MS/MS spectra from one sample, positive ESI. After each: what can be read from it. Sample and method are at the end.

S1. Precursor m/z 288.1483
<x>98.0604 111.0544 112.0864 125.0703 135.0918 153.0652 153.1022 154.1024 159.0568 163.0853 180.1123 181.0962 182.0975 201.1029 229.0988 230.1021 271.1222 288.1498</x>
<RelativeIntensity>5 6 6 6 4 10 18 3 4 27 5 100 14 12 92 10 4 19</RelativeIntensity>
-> Likely formula C11H21N5O2S ([M+H]+, ion C11H22N5O2S+). Eluted at 1.9 min.
Annotated peaks: 98.0604: C5H8NO+ loss of C6H14N4OS; 111.0544: C5H7N2O+ loss of C6H15N3OS; 112.0864: C5H10N3+ loss of C6H12N2O2S; 125.0703: C6H9N2O+ loss of C5H13N3OS; 135.0918: C8H11N2+ loss of C3H11N3O2S; 153.0652: C7H9N2O2+ loss of C4H13N3S; 153.1022: C8H13N2O+ loss of C3H9N3OS; 163.0853: C9H11N2O+ loss of C2H11N3OS; 180.1123: C9H14N3O+ loss of C2H8N2OS; 181.0962: C9H13N2O2+ loss of C2H9N3S; 229.0988: C10H17N2O2S+ loss of CH5N3; 288.1498: C11H22N5O2S+ (precursor)
Structure candidates for C11H21N5O2S [M+H]+, most likely first: CSCCC1NC(=O)C(CCCNC(=N)N)NC1=O (in silico) 0.20; something else 0.80

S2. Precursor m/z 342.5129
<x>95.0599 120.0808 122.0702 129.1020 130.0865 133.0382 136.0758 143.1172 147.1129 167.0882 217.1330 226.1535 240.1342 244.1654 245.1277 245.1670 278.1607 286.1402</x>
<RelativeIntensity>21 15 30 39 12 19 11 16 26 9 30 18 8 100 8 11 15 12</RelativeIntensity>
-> Small ions: 136.0758 C8H10NO+, 130.0865 C6H12NO2+, 122.0702 C6H8N3+, 120.0808 C8H10N+, 95.0599 C5H7N2+. Formula: undetermined. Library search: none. Eluted at 3.8 min.

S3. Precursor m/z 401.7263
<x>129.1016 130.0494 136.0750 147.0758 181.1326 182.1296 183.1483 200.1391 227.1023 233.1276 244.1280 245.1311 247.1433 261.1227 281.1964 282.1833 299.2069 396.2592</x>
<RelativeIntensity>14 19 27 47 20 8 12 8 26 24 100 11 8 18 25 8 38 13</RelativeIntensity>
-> Small ions: 147.0758 C5H11N2O3+, 130.0494 C5H8NO3+. Formula: undetermined. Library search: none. Eluted at 3.7 min.

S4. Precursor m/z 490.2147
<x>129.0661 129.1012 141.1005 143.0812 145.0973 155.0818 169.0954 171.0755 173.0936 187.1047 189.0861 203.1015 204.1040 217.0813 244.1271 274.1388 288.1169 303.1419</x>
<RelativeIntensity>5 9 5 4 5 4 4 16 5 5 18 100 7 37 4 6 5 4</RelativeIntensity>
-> Ion formula probably C19H32N5O10+. Eluted at 1.6 min.
Annotated peaks: 129.0661: C5H9N2O2+; 129.1012: C6H13N2O+; 143.0812: C6H11N2O2+; 145.0973: C6H13N2O2+; 155.0818: C7H11N2O2+; 171.0755: C7H11N2O3+; 189.0861: C7H13N2O4+; 203.1015: C8H15N2O4+; 217.0813: C8H13N2O5+; 244.1271: C10H18N3O4+; 274.1388: C11H20N3O5+; 288.1169: C11H18N3O6+; 303.1419: C14H23O7+ loss of C5H9N5O3

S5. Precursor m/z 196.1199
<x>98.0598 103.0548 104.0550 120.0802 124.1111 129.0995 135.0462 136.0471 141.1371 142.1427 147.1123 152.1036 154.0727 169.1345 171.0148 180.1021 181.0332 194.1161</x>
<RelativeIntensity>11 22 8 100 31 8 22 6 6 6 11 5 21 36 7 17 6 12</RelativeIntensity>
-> Mass differences fit C3H6 to 154.0727. Small ions: 124.1111 C8H14N+, 120.0802 C8H10N+. Formula: undetermined. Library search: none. Eluted at 2.3 min.

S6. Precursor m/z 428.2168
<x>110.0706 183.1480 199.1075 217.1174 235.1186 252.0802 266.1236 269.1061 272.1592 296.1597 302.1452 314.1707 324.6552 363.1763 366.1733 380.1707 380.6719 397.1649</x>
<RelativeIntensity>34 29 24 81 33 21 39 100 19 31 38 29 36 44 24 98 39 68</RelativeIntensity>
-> Small ions: 110.0706 C5H8N3+. Formula: undetermined. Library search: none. Eluted at 3.7 min.

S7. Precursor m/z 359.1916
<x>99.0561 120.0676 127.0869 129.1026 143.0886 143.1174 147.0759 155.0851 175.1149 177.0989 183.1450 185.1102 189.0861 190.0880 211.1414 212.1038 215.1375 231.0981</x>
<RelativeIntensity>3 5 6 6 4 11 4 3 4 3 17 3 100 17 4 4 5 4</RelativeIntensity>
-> Small ions: 129.1026 C6H13N2O+, 127.0869 C6H11N2O+. Formula: undetermined. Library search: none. Eluted at 2.3 min.

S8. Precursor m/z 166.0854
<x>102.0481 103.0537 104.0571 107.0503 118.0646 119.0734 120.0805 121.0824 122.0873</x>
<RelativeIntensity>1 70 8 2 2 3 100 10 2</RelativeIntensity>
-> Likely Phenylalanine, NC(Cc1ccccc1)C(=O)O (C9H11NO2, [M+H]+). Likely class: Carboxylic acids and derivatives. Eluted at 2.5 min.
Annotated peaks: 103.0537: C8H7+ loss of CH5NO2; 120.0805: C8H10N+ phenylalanine immonium
Structure candidates for C9H11NO2 [M+H]+, most likely first: Phenylalanine, NC(Cc1ccccc1)C(=O)O 0.82; something else 0.18

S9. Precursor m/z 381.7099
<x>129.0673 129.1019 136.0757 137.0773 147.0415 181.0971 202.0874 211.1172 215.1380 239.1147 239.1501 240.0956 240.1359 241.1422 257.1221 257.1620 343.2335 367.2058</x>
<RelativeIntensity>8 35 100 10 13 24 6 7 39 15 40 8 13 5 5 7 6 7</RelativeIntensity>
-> Small ions: 136.0757 C8H10NO+. Formula: undetermined. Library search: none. Eluted at 2.5 min.

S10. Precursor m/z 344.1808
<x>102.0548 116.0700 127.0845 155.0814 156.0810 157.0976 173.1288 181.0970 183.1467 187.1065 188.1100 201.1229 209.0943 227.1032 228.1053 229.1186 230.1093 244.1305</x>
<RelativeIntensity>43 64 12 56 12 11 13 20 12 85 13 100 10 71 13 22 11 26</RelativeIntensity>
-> Ion formula probably C15H26N3O6+. Eluted at 2.2 min.
Annotated peaks: 102.0548: C4H8NO2+; 116.0700: C5H10NO2+; 155.0814: C7H11N2O2+ loss of C8H15NO4; 156.0810: C11H10N+ loss of C4H16N2O6; 157.0976: C7H13N2O2+ loss of C8H13NO4; 173.1288: C8H17N2O2+ loss of C7H9NO4; 181.0970: C9H13N2O2+ loss of C6H13NO4; 187.1065: C8H15N2O3+ loss of C7H11NO3; 201.1229: C9H17N2O3+ loss of C6H9NO3; 209.0943: C13H11N3+•; 227.1032: C10H15N2O4+ loss of C5H11NO2; 229.1186: C10H17N2O4+ loss of C5H9NO2

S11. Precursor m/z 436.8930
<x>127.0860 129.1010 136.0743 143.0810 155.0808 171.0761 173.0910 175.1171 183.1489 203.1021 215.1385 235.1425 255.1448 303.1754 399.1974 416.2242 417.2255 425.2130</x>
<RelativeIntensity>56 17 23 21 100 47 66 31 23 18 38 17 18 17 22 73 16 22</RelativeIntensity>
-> Small ions: 173.0910 C7H13N2O3+, 143.0810 C6H11N2O2+. Formula: undetermined. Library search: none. Eluted at 3.6 min.

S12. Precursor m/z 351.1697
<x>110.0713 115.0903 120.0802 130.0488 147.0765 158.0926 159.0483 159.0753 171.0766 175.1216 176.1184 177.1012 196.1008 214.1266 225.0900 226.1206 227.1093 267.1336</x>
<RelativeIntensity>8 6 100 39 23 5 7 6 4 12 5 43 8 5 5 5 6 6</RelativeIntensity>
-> Small ions: 159.0753 C6H11N2O3+, 130.0488 C5H8NO3+, 120.0802 C8H10N+. Formula: undetermined. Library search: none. Eluted at 2.8 min.

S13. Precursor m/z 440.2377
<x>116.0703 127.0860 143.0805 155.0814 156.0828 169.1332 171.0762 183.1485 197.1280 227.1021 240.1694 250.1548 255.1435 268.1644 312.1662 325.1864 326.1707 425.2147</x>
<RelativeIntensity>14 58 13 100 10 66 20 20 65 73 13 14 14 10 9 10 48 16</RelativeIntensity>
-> Small ions: 143.0805 C6H11N2O2+, 116.0703 C5H10NO2+. Candidate ion formulas, none certain: C21H34N3O7+ (94% of fragment height). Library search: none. Eluted at 3.6 min.

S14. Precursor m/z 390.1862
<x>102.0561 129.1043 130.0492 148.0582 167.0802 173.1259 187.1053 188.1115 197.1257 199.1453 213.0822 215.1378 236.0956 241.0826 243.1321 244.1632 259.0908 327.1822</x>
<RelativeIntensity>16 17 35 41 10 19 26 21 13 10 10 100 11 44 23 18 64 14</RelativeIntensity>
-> Likely formula C16H27N3O8 ([M+H]+, ion C16H28N3O8+). This scan alone may not settle the call. Eluted at 2.2 min.
Annotated peaks: 130.0492: C5H8NO3+; 167.0802: C8H11N2O2+; 215.1378: C10H19N2O3+ loss of C6H9NO5; 241.0826: C10H13N2O5+ loss of C6H15NO3; 243.1321: C11H19N2O4+ loss of C5H9NO4; 244.1632: C11H22N3O3+ loss of C5H6O5; 259.0908: C10H15N2O6+ loss of C6H13NO2
Structure candidates for C16H27N3O8 [M+H]+, most likely first: Leu-Glu-Glu, CC(C)CC(N)C(=O)NC(CCC(=O)O)C(=O)NC(CCC(=O)O)C(=O)O 0.13; Ile-Glu-Glu, CCC(C)C(N)C(=O)NC(CCC(=O)O)C(=O)NC(CCC(=O)O)C(=O)O 0.09; something else 0.78

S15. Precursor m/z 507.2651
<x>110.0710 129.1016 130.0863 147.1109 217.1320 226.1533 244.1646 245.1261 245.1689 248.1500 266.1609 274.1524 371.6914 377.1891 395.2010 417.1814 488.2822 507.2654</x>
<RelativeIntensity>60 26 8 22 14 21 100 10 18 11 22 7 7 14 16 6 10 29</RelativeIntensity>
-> Small ions: 130.0863 C6H12NO2+. Formula: undetermined. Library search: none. Eluted at 3.7 min.

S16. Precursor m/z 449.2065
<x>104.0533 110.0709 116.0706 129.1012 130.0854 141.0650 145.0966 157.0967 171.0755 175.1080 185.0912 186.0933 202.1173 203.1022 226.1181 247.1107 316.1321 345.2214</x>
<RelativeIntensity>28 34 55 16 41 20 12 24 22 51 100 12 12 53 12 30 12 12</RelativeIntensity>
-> Tentatively CSCCC(NC(=O)C(NC(=O)C(N)C(C)O)C(C)O)C(=O)N1CCCC1C(=O)O or a related isomer (C18H32N4O7S, [M+H]+). Eluted at 3.8 min.
Annotated peaks: 104.0533: C4H10NS+; 110.0709: C5H8N3+; 116.0706: C5H10NO2+; 129.1012: C6H13N2O+; 130.0854: C6H12NO2+; 141.0650: C6H9N2O2+; 145.0966: C6H13N2O2+; 157.0967: C7H13N2O2+; 171.0755: C7H11N2O3+; 175.1080: C7H15N2O3+; 185.0912: C8H13N2O3+; 202.1173: C8H16N3O3+; 203.1022: C8H15N2O4+; 226.1181: C10H16N3O3+; 247.1107: C10H19N2O3S+; 316.1321: C13H22N3O4S+ loss of C5H11NO3; 345.2214: C17H33N2O3S+ loss of CN2O4
Structure candidates for C18H32N4O7S [M+H]+, most likely first: CSCCC(NC(=O)C(NC(=O)C(N)C(C)O)C(C)O)C(=O)N1CCCC1C(=O)O 0.62; something else 0.38

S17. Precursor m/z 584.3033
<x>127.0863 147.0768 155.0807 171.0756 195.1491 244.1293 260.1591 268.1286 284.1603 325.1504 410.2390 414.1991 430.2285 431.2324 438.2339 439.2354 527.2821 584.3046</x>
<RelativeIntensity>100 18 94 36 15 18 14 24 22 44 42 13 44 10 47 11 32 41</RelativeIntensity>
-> Likely formula C25H41N7O9 ([M+H]+, ion C25H42N7O9+). Eluted at 3.7 min.
Annotated peaks: 127.0863: C6H11N2O+; 147.0768: C5H11N2O3+; 155.0807: C7H11N2O2+; 171.0756: C7H11N2O3+; 195.1491: C11H19N2O+; 260.1591: C11H22N3O4+; 325.1504: C14H21N4O5+; 430.2285: C18H32N5O7+ loss of C7H10N2O2; 438.2339: C20H32N5O6+ loss of C5H10N2O3; 527.2821: C23H39N6O8+ loss of C2H3NO; 584.3046: C25H42N7O9+ (precursor)

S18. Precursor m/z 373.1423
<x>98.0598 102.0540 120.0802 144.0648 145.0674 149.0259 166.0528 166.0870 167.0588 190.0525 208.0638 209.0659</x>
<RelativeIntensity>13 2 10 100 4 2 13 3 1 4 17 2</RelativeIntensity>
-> Small ions: 144.0648 C6H10NO3+, 120.0802 C8H10N+. Candidate ion formulas, none certain: C16H25N2O6S+ (91% of fragment height). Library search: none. Eluted at 2.6 min.

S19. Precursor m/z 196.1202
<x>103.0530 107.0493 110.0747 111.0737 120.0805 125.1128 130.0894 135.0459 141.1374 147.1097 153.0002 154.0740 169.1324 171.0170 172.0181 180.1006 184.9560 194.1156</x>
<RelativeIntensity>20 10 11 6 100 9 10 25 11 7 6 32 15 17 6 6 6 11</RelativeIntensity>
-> Mass differences fit C3H6 to 154.0740. Small ions: 120.0805 C8H10N+. Formula: undetermined. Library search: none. Eluted at 3.3 min.

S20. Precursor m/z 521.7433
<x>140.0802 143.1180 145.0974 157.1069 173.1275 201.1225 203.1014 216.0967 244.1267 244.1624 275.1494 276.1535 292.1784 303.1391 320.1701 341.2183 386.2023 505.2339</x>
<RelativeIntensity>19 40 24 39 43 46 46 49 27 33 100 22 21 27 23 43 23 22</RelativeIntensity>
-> Small ions: 143.1180 C7H15N2O+. Formula: undetermined. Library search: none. Eluted at 1.7 min.

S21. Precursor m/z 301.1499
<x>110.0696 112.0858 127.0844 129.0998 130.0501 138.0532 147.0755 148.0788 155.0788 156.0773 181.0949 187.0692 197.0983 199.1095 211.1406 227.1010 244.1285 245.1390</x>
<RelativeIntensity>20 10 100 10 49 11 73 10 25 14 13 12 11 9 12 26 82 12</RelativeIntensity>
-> Likely formula C12H20N4O5 ([M+H]+, ion C12H21N4O5+). Likely class: Polypeptides. Eluted at 1.1 min.
Annotated peaks: 112.0858: C5H10N3+ loss of C7H11NO5; 130.0501: C5H8NO3+ loss of C7H13N3O2; 138.0532: C5H6N4O+•; 147.0755: C5H11N2O3+ loss of C7H10N2O2; 227.1010: C10H15N2O4+ loss of C2H6N2O; 244.1285: C10H18N3O4+ loss of C2H3NO
Structure candidates for C12H20N4O5 [M+H]+, most likely first: Gly-Pro-Gln, NCC(=O)N1CCCC1C(=O)NC(CCC(N)=O)C(=O)O 0.49; something else 0.51

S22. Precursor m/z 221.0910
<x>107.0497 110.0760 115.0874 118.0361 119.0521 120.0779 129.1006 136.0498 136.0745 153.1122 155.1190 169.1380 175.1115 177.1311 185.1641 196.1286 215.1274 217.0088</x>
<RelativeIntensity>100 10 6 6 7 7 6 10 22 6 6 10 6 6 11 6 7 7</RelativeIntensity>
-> Likely O=C1CNC(=O)C(Cc2ccc(O)cc2)N1 or a close isomer (C11H12N2O3, [M+H]+). Eluted at 3.4 min.
Annotated peaks: 107.0497: C7H7O+ loss of C4H6N2O2; 136.0745: C8H10NO+ loss of C3H3NO2
Structure candidates for C11H12N2O3 [M+H]+, most likely first: O=C1CNC(=O)C(Cc2ccc(O)cc2)N1 0.70; something else 0.30

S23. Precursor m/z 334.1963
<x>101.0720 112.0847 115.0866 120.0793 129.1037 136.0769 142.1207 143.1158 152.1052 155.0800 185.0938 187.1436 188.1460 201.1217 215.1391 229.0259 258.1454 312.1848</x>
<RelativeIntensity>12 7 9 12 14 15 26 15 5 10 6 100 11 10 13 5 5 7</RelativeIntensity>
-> Likely formula C14H27N3O6 ([M+H]+, ion C14H28N3O6+). This scan alone may not settle the call. Eluted at 2.2 min.
Annotated peaks: 115.0866: C5H11N2O+; 120.0793: C8H10N+; 155.0800: C7H11N2O2+ loss of C7H17NO4; 187.1436: C9H19N2O2+ loss of C5H9NO4; 201.1217: C9H17N2O3+ loss of C5H11NO3; 215.1391: C10H19N2O3+ loss of C4H9NO3
Structure candidates for C14H27N3O6 [M+H]+, most likely first: Leu-Thr-Thr, CC(C)CC(N)C(=O)NC(C(=O)NC(C(=O)O)C(C)O)C(C)O 0.09; Ile-Thr-Thr, CCC(C)C(N)C(=O)NC(C(=O)NC(C(=O)O)C(C)O)C(C)O 0.03; Thr-Ile-Thr, CCC(C)C(NC(=O)C(N)C(C)O)C(=O)NC(C(=O)O)C(C)O 0.03; something else 0.85

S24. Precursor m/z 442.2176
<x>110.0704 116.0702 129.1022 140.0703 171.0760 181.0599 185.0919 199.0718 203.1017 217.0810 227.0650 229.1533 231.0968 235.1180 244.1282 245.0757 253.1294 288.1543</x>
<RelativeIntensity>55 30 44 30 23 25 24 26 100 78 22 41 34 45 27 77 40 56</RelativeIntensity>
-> Small ions: 129.1022 C6H13N2O+, 116.0702 C5H10NO2+, 110.0704 C5H8N3+. Candidate ion formulas, none certain: C20H32N3O8+ (100% of fragment height). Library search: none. Eluted at 3.9 min.

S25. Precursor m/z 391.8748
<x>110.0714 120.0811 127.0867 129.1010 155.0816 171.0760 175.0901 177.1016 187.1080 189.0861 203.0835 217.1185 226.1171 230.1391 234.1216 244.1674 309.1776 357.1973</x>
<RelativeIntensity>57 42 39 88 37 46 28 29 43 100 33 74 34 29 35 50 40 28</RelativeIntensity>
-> Small ions: 127.0867 C6H11N2O+, 120.0811 C8H10N+. Formula: undetermined. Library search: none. Eluted at 3.6 min.

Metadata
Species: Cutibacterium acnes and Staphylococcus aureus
Mass spectrometer: maXis
Treatment: coculture
Strain: KPA171202 and JE2
Medium: BHI liquid medium
Method: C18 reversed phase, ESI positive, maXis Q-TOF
Material: culture supernatant XAD16 extract
Setting: anaerobic culture
Study: C.acnes and S.aureus BHI coculture Pos XAD
Accession: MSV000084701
